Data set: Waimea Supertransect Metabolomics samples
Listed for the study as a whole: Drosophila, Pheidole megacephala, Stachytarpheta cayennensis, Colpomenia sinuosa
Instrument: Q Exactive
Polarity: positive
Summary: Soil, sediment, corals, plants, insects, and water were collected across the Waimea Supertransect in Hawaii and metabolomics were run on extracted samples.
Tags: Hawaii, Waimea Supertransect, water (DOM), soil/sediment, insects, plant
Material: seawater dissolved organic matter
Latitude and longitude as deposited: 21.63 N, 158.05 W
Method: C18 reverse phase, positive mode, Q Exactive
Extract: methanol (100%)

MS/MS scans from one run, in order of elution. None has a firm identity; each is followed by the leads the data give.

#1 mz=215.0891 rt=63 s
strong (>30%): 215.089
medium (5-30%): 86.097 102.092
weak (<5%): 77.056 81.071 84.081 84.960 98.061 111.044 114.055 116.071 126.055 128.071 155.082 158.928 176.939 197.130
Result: Low-mass fragments fit 98.061 C5H8NO+, 84.081 C5H10N+. No formula scored well. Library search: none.

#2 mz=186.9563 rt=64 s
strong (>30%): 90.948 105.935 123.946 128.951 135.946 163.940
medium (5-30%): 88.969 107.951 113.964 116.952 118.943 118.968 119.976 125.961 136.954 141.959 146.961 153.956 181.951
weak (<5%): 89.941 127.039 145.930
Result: Reads as inorganic or metal-containing ion.

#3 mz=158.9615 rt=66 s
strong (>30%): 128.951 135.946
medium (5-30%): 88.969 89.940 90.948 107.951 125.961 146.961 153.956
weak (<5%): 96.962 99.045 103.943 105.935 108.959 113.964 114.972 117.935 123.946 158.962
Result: Reads as inorganic or metal-containing ion.
